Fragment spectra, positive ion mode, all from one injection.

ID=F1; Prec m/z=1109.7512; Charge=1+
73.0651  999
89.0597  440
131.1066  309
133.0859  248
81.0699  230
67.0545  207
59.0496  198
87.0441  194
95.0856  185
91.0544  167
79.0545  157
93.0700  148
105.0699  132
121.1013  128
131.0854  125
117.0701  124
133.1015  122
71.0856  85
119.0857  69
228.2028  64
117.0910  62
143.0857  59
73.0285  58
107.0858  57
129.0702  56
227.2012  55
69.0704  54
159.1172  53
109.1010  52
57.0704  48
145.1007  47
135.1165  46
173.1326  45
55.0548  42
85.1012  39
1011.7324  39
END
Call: Fragments with one fitting formula: 131.1066 C7H15O2+, 95.0856 C7H11+, 89.0597 C4H9O2+, 87.0441 C4H7O2+, 81.0699 C6H9+, 73.0651 C4H9O+, 67.0545 C5H7+, 59.0496 C3H7O+. Possible markers: 89.0597 (polyethylene glycol unit). No formula scored well. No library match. RT = 550 s

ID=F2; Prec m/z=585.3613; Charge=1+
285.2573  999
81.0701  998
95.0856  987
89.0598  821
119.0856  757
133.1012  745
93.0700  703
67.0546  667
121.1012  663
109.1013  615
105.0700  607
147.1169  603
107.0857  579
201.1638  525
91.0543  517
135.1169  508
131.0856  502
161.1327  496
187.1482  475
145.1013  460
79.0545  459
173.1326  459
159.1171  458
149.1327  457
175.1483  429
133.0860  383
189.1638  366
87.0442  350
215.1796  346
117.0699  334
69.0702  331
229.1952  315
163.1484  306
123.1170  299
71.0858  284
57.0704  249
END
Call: Fragments with one fitting formula: 121.1012 C9H13+, 119.0856 C9H11+, 109.1013 C8H13+, 95.0856 C7H11+, 93.0700 C7H9+, 89.0598 C4H9O2+, 81.0701 C6H9+, 67.0546 C5H7+. Possible markers: 89.0598 (polyethylene glycol unit). Tentative formulas, best first: C31H53O10+ 0.28. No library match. RT = 438 s

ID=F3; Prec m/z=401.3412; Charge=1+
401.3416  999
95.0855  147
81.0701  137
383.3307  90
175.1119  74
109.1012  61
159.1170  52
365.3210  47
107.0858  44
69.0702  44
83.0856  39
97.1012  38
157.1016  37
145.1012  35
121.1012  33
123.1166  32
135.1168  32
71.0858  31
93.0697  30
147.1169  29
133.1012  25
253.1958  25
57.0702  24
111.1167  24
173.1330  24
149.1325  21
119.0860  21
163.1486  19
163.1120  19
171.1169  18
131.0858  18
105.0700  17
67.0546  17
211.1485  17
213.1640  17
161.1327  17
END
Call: Losses from the precursor: H2O to 383.3307, 2 H2O to 365.3210. Peaks explained: 383.3307 C27H43O+, 175.1119 C12H15O+, 159.1170 C12H15+, 109.1012 C8H13+, 95.0855 C7H11+, 81.0701 C6H9+. [M+H]+ of C27H44O2; probably 7-Oxocholesterol, CC(C)CCCC(C)C1CCC2C3C(=O)C=C4CC(O)CCC4(C)C3CCC12C or a near isomer. Likely class: Steroids and steroid derivatives. RT = 520 s.
Ranked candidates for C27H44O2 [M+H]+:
- 45% 7-Oxocholesterol, CC(C)CCCC(C)C1CCC2C3C(=O)C=C4CC(O)CCC4(C)C3CCC12C
- 6% CC(C)CCCC(C)C1CCC2C3C(=O)C4OC45CCCCC5(C)C3CCC12C
- 4% 7-Dehydrocholesterol 5,6-oxide, CC(C)CCCC(C)C1CCC2C3=CC4OC45CC(O)CCC5(C)C3CCC21C
- 45% not listed

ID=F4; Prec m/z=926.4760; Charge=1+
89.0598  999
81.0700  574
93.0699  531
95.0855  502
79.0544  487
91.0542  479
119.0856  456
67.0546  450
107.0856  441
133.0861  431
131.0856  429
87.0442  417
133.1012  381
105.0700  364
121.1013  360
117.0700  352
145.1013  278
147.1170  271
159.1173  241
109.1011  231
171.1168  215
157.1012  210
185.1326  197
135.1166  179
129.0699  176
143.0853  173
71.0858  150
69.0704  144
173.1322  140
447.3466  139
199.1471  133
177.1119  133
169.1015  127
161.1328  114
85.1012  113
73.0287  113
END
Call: Fragments with one fitting formula: 119.0856 C9H11+, 95.0855 C7H11+, 93.0699 C7H9+, 91.0542 C7H7+, 89.0598 C4H9O2+, 81.0700 C6H9+, 79.0544 C6H7+, 67.0546 C5H7+. Possible markers: 91.0542 (benzyl or tropylium), 89.0598 (polyethylene glycol unit). No formula scored well. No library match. RT = 437 s

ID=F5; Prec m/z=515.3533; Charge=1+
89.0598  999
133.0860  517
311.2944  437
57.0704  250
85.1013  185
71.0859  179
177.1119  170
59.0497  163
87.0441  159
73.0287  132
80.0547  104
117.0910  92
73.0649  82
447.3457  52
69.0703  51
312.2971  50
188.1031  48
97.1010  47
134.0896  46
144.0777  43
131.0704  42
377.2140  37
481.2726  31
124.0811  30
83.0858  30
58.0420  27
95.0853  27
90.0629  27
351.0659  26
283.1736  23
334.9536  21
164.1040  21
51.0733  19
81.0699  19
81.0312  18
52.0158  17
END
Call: Fragments with one fitting formula: 117.0910 C6H13O2+, 89.0598 C4H9O2+, 87.0441 C4H7O2+, 85.1013 C6H13+, 73.0287 C3H5O2+, 71.0859 C5H11+, 59.0497 C3H7O+, 57.0704 C4H9+. Possible markers: 89.0598 (polyethylene glycol unit). No formula scored well. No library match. RT = 512 s

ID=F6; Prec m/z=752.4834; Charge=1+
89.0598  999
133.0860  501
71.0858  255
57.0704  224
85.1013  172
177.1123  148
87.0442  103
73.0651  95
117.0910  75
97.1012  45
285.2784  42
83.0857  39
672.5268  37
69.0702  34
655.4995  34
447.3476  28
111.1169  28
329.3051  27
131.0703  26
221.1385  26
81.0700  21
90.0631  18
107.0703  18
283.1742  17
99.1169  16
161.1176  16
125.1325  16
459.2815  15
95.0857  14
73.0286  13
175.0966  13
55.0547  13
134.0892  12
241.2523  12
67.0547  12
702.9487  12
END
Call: Fragments: 89.0598 C4H9O2+, 71.0858 C5H11+, 57.0704 C4H9+. Tentatively CCCCCCCCCCCCCCOCCOCCOCCOCCOCCOCCOCCOCCOCCOCCOS(=O)(=O)O or a related isomer (C34H70O14S, [M+NH4]+). RT = 420 s.
Ranked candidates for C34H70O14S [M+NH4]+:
- 38% CCCCCCCCCCCCCCOCCOCCOCCOCCOCCOCCOCCOCCOCCOCCOS(=O)(=O)O
- 62% not listed

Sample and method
Organism: Homo sapiens
MS platform: Q Exactive
Study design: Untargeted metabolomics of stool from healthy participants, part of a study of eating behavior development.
Sample metadata: material: stool; method: C18 RP-UHPLC, Q Exactive, positive mode; clinical group: healthy; extract: ethanol-water (9:1)
Study: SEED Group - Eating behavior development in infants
